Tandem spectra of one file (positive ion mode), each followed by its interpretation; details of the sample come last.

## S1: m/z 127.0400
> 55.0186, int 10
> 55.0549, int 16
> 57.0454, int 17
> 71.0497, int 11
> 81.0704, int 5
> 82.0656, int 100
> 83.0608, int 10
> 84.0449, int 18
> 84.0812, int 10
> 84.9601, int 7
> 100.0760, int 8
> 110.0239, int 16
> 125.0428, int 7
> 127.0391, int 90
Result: Tentative composition C6H7O3+. It comes off at 2.4 min.

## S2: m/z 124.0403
> 53.0393, int 1
> 67.0547, int 1
> 78.0343, int 4 "C5H4N+ (loss of CH2O2)"
> 79.0545, int 1
> 80.0500, int 23 "C5H6N+ (loss of CO2)"
> 81.0533, int 1
> 81.0704, int 1
> 84.0449, int 1
> 84.9600, int 1
> 95.0496, int 2
> 96.0447, int 10 "C5H6NO+ (loss of CO)"
> 106.0291, int 1 "C6H4NO+ (loss of H2O)"
> 108.0445, int 1
> 124.0394, int 100 "precursor"
Result: Tentatively nicotinic acid, O=C(O)c1cccnc1 or a related isomer (C6H5NO2, [M+H]+). Likely class: Pyridines and derivatives. It comes off at 2.3 min.
Ranked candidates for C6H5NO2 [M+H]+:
nicotinic acid, O=C(O)c1cccnc1: 0.45
none of these: 0.55

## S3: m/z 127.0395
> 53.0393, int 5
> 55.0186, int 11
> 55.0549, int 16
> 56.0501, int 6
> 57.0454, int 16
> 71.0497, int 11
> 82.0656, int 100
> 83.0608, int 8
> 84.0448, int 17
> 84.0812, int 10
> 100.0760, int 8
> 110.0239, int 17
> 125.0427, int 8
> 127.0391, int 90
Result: Small ions: 71.0497 C4H7O+, 57.0454 C2H5N2+, 55.0549 C4H7+, 55.0186 C3H3O+, 53.0393 C4H5+. It comes off at 2.5 min.

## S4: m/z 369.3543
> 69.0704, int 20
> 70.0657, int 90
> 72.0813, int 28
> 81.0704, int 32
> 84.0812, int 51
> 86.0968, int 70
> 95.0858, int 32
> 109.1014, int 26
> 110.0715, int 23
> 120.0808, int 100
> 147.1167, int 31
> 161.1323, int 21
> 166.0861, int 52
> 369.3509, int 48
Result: Small ions: 161.1323 C12H17+, 147.1167 C11H15+, 120.0808 C8H10N+, 110.0715 C5H8N3+, 109.1014 C8H13+, 95.0858 C7H11+, 86.0968 C5H12N+, 84.0812 C5H10N+, 81.0704 C6H9+, 72.0813 C4H10N+, 70.0657 C4H8N+, 69.0704 C5H9+. Possible markers: 120.0808 (phenylalanine immonium), 110.0715 (histidine immonium), 86.0968 (leucine or isoleucine immonium). It comes off at 2.4 min.

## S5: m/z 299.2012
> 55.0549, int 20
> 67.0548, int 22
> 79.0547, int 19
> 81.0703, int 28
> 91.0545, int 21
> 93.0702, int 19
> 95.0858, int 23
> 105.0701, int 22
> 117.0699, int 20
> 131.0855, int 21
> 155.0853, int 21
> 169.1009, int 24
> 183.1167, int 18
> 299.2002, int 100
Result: Small ions: 169.1009 C13H13+, 155.0853 C12H11+, 131.0855 C10H11+, 117.0699 C9H9+, 105.0701 C8H9+, 95.0858 C7H11+, 93.0702 C7H9+, 91.0545 C7H7+, 81.0703 C6H9+, 79.0547 C6H7+, 67.0548 C5H7+, 55.0549 C4H7+. Possible markers: 91.0545 (benzyl or tropylium). It comes off at 2.6 min.

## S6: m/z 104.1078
> 56.0502, int 1 "C3H6N+ (loss of C2H8O)"
> 56.9655, int 2
> 58.0658, int 11 "C3H8N+ (loss of C2H6O)"
> 59.0736, int 1
> 60.0451, int 10 "C2H6NO+ (loss of C3H8)"
> 60.0814, int 23 "C3H10N+ (loss of C2H4O)"
> 61.0113, int 1
> 69.0341, int 1
> 85.0288, int 2
> 86.0605, int 2
> 87.0445, int 3
> 88.0397, int 1
> 102.0917, int 2
> 104.1072, int 100 "precursor"
Result: Tentative composition C5H14NO+. It comes off at 2.1 min.

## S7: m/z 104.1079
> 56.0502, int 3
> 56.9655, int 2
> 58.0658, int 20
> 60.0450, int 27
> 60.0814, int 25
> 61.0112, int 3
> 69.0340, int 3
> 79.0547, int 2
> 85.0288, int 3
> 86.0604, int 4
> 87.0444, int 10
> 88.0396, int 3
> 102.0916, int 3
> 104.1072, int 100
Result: Precursor loses C2H6O to 58.0658. Small ions: 102.0916 C5H12NO+, 60.0814 C3H10N+, 60.0450 C2H6NO+, 58.0658 C3H8N+. It comes off at 2.5 min.

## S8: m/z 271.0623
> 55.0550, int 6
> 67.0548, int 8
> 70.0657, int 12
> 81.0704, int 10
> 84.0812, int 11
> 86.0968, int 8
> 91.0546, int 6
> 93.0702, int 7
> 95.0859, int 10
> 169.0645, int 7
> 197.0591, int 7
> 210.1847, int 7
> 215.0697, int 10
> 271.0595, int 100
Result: Small ions: 95.0859 C7H11+, 93.0702 C7H9+, 91.0546 C7H7+, 81.0704 C6H9+, 70.0657 C4H8N+, 67.0548 C5H7+, 55.0550 C4H7+. Possible markers: 91.0546 (benzyl or tropylium), 70.0657 (proline immonium). Formula candidates: C15H12ClN2O+ (score 0.26, explains 76%). It comes off at 2.4 min.

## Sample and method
Organism or sample type: Mus musculus
Acquired on: Q Exactive Plus
Treatment: carnitine
Intestine segment position: B
Time: 10 days of treatment
Health: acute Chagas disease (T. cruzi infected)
Material: large intestine tissue
Title: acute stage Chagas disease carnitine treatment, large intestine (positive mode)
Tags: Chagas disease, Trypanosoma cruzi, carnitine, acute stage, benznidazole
